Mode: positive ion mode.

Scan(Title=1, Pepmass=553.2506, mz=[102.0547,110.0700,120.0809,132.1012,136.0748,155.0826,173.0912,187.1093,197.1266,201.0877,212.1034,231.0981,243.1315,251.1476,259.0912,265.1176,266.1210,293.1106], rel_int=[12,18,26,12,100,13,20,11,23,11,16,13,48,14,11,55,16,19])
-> Tentative composition C25H37N4O10+. (p = 0.57). It comes off at 168 s.
Peaks: 265.1176: C13H17N2O4+; 259.0912: C10H15N2O6+; 251.1476: C11H23O6+; 212.1034: C11H16O4+•; 187.1093: C11H13N3+•; 173.0912: C7H13N2O3+; 136.0748: C8H10NO+; 132.1012: C6H14NO2+; 110.0700: C5H8N3+; 102.0547: C4H8NO2+
Structure candidates for C25H36N4O10 [M+H]+, most likely first: CCC(C)C(NC(=O)C(CCC(=O)O)NC(=O)C(CCC(=O)O)NC(=O)C(N)Cc1ccc(O)cc1)C(=O)O, p=0.15; not listed, p=0.85

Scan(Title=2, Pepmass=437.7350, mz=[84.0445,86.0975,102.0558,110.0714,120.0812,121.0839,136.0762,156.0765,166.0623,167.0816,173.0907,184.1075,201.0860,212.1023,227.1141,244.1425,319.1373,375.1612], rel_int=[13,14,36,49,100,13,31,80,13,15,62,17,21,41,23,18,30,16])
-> Small ions: 156.0765 C6H10N3O2+, 84.0445 C4H6NO+. It comes off at 168 s.

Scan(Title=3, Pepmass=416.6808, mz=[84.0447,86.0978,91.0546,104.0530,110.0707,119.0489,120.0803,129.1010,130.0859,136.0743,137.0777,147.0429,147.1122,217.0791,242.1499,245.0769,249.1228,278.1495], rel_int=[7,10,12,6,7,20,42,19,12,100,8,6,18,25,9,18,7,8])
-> Small ions: 147.1122 C6H15N2O2+, 130.0859 C6H12NO2+, 110.0707 C5H8N3+, 84.0447 C4H6NO+. It comes off at 170 s.

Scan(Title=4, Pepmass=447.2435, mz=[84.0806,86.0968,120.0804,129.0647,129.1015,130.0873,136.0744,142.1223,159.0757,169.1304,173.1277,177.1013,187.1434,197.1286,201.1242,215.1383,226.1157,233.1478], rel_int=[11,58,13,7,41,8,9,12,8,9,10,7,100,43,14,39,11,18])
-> Ion C19H35N4O8+, likely [M+H]+ of C19H34N4O8; structure open. A better scan would help confirm this. (p = 0.85). It comes off at 165 s.
Peaks: 233.1478: C10H21N2O4+; 215.1383: C10H19N2O3+; 197.1286: C10H17N2O2+; 187.1434: C9H19N2O2+; 177.1013: C10H13N2O+; 173.1277: C8H17N2O2+; 159.0757: C6H11N2O3+; 142.1223: C8H16NO+; 136.0744: C8H10NO+; 129.1015: C6H13N2O+; 129.0647: C5H9N2O2+; 86.0968: C5H12N+; 84.0806: C5H10N+

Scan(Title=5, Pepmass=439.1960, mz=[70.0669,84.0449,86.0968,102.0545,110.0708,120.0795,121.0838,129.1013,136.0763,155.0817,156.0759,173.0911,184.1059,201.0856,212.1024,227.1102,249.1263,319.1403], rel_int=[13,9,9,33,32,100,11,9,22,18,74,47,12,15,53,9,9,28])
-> Small ions: 173.0911 C7H13N2O3+, 156.0759 C6H10N3O2+, 110.0708 C5H8N3+, 102.0545 C4H8NO2+, 86.0968 C5H12N+. Commonly read as 110.0708 (histidine immonium), though other structures fit. It comes off at 169 s.

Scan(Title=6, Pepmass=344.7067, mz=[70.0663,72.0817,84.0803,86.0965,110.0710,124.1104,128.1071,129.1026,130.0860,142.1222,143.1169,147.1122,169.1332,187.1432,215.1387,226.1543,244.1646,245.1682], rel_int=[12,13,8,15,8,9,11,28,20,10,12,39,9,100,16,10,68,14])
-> Small ions: 142.1222 C8H16NO+, 130.0860 C6H12NO2+, 128.1071 C7H14NO+, 110.0710 C5H8N3+, 86.0965 C5H12N+, 84.0803 C5H10N+. It comes off at 166 s.

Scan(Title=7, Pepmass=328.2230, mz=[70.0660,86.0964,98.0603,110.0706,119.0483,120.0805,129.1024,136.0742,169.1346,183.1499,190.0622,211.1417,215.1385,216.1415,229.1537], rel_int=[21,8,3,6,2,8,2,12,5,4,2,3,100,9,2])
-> [M+H]+ of C16H29N3O4; a weak lead is Ile-Pro-Val, CCC(C)C(N)C(=O)N1CCCC1C(=O)NC(C(=O)O)C(C)C or something close to it. (p = 0.52). It comes off at 165 s.
Peaks: 215.1385: C10H19N2O3+; 136.0742: C8H10NO+; 110.0706: C5H8N3+; 86.0964: C5H12N+
Structure candidates for C16H29N3O4 [M+H]+, most likely first: Leu-Pro-Val, CC(C)CC(N)C(=O)N1CCCC1C(=O)NC(C(=O)O)C(C)C, p=0.27; Ile-Pro-Val, CCC(C)C(N)C(=O)N1CCCC1C(=O)NC(C(=O)O)C(C)C, p=0.23; not listed, p=0.50

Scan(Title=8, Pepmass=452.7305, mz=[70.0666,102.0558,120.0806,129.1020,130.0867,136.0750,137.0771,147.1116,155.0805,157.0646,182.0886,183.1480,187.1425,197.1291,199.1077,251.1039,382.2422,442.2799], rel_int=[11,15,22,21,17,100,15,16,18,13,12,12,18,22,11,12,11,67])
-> Small ions: 136.0750 C8H10NO+, 129.1020 C6H13N2O+. Commonly read as 136.0750 (tyrosine immonium), though other structures fit. It comes off at 169 s.

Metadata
Species: Mus musculus
Instrument: impact
Study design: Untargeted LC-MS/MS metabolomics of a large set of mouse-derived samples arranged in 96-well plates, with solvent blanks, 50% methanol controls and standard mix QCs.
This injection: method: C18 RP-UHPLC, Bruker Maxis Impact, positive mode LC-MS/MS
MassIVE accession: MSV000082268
